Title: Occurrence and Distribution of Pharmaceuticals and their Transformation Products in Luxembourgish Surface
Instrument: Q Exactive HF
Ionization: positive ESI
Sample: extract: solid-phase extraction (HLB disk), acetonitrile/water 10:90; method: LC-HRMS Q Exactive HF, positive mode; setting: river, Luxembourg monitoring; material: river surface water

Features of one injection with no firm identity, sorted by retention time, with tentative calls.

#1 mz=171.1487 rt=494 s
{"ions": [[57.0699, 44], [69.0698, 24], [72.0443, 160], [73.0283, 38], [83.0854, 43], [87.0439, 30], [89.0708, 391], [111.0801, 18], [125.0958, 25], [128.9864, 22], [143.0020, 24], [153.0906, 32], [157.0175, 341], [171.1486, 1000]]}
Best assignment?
Tentatively 3-Cyclohexyl-1,1-dimethylurea, CN(C)C(=O)NC1CCCCC1 or a related isomer (C9H18N2O, [M+H]+). Confidence 0.57.
Possible structures for C9H18N2O [M+H]+ (probability): 3-Cyclohexyl-1,1-dimethylurea, CN(C)C(=O)NC1CCCCC1 (0.29); other (0.71)
Peak formulas, by exact mass: 171.1486 C9H19N2O+ precursor; 125.0958 C8H13O+ (loss of CH6N2); 111.0801 C7H11O+ (loss of C2H8N2); 89.0708 C3H9N2O+ (loss of C6H10); 83.0854 C6H11+ (loss of C3H8N2O); 72.0443 C3H6NO+ (loss of C6H13N); 69.0698 C5H9+; 57.0699 C4H9+

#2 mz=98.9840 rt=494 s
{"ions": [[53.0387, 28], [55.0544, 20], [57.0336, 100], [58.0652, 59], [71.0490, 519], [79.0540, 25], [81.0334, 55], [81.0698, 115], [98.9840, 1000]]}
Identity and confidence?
No annotation.

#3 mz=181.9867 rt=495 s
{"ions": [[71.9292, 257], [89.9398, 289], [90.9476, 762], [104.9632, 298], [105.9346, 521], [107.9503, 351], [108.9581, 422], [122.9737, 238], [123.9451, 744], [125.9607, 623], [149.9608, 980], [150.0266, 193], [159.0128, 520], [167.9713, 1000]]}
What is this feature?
Reads as inorganic or metal-containing ion. Confidence 0.80.

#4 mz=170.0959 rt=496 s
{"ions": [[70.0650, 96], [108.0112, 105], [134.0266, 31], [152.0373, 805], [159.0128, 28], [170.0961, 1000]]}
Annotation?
Likely calcium adduct ion: CaC6H16N3+. Confidence 0.72.

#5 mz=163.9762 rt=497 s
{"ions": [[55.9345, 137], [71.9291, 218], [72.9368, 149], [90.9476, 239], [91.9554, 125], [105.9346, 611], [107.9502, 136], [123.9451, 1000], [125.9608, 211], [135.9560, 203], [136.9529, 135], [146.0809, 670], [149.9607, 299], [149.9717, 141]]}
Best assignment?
Reads as inorganic or metal-containing ion. Confidence 0.80.

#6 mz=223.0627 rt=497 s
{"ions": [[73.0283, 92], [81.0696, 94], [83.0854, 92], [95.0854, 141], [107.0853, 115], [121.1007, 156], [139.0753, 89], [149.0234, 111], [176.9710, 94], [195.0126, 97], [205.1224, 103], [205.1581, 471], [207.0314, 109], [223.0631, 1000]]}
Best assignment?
Low-mass fragments fit 107.0853 C8H11+, 95.0854 C7H11+, 83.0854 C6H11+, 81.0696 C6H9+, 73.0283 C3H5O2+.

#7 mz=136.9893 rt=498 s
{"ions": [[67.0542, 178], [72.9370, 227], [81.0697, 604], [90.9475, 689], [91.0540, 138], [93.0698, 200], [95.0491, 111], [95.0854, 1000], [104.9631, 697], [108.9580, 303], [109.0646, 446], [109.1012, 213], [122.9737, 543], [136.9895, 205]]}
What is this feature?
Likely iron adduct ion: FeC2H9O3+. Confidence 0.97.

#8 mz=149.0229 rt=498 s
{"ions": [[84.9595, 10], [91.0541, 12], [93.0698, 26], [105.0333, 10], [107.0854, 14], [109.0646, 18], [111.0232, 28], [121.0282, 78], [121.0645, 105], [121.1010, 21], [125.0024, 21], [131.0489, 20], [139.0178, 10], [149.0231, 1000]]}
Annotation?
Composition C8H5O3+; not identified further. A better scan would help confirm this.
